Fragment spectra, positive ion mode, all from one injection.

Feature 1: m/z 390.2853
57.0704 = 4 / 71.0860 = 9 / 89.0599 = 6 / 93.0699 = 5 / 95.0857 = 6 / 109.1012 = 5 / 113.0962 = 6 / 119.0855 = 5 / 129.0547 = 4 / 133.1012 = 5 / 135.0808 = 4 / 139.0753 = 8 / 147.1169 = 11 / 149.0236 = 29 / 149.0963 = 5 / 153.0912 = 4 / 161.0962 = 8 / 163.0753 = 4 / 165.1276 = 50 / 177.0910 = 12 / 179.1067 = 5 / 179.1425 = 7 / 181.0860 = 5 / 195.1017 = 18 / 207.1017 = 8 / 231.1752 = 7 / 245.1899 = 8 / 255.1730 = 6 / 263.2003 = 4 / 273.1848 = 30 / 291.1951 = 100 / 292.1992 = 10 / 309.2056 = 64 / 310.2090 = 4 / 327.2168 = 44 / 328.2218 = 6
C20H40NO6+; most likely C20H36O6 as [M+NH4]+. No structure assigned. It comes off at 2.9 min.
Peaks:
  m/z 327.2168 C18H31O5+ loss of C2H9NO
  m/z 309.2056 C18H29O4+ loss of C2H11NO2
  m/z 291.1951 C18H27O3+ loss of C2H13NO3
  m/z 273.1848 C18H25O2+
  m/z 263.2003 C17H27O2+
  m/z 245.1899 C17H25O+
  m/z 207.1017 C12H15O3+
  m/z 195.1017 C11H15O3+
  m/z 181.0860 C10H13O3+
  m/z 179.1425 C12H19O+
  m/z 179.1067 C11H15O2+
  m/z 177.0910 C11H13O2+
  m/z 165.1276 C11H17O+
  m/z 163.0753 C10H11O2+
  m/z 161.0962 C11H13O+
  m/z 153.0912 C9H13O2+
  m/z 149.0963 C10H13O+
  m/z 149.0236 C8H5O3+
  m/z 147.1169 C11H15+
  m/z 139.0753 C8H11O2+
  m/z 135.0808 C9H11O+
  m/z 133.1012 C10H13+
  m/z 129.0547 C6H9O3+
  m/z 119.0855 C9H11+
  m/z 113.0962 C7H13O+
  m/z 109.1012 C8H13+
  m/z 95.0857 C7H11+
  m/z 93.0699 C7H9+
  m/z 89.0599 C4H9O2+
  m/z 71.0860 C5H11+
  m/z 57.0704 C4H9+

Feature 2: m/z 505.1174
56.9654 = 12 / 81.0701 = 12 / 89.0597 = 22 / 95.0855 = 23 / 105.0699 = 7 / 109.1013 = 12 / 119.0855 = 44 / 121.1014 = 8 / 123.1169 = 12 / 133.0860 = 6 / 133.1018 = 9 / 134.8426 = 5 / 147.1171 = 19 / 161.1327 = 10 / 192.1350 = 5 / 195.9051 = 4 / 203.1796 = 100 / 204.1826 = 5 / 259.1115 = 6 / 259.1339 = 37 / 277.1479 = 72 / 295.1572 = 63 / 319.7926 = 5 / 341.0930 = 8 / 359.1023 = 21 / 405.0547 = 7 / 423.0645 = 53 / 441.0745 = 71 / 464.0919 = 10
Small ions: 161.1327 C12H17+, 147.1171 C11H15+, 133.1018 C10H13+, 133.0860 C6H13O3+, 123.1169 C9H15+, 121.1014 C9H13+, 119.0855 C9H11+, 109.1013 C8H13+, 105.0699 C8H9+, 95.0855 C7H11+, 89.0597 C4H9O2+, 81.0701 C6H9+. It comes off at 3.0 min.

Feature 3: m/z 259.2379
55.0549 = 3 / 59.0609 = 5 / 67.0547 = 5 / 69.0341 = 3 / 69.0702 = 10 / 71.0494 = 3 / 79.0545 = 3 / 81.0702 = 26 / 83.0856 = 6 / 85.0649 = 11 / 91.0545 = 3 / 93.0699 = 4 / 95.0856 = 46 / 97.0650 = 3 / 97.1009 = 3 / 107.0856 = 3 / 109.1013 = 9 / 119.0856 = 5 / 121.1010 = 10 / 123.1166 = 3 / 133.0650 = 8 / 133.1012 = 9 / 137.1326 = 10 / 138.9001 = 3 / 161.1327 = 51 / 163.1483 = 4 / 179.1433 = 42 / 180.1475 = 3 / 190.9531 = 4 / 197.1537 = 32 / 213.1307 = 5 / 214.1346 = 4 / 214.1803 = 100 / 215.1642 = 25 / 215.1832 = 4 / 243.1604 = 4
C14H31N2O2+; most likely C14H30N2O2 as [M+H]+. No structure assigned. A better scan would help confirm this. It comes off at 3.0 min.
Peaks:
  m/z 214.1803 C12H24NO2+ loss of C2H7N
  m/z 163.1483 C12H19+ loss of C2H12N2O2
  m/z 137.1326 C10H17+
  m/z 133.1012 C10H13+
  m/z 121.1010 C9H13+
  m/z 119.0856 C9H11+
  m/z 109.1013 C8H13+
  m/z 95.0856 C7H11+
  m/z 93.0699 C7H9+
  m/z 85.0649 C5H9O+
  m/z 83.0856 C6H11+
  m/z 81.0702 C6H9+
  m/z 69.0702 C5H9+
  m/z 67.0547 C5H7+
  m/z 59.0609 C2H7N2+

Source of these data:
Source given for the study: environmental samples
MS platform: Q Exactive
Preparation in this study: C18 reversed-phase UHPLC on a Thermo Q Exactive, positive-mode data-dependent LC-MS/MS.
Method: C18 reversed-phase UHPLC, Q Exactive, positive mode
Project: EMP 500 Metabolomics
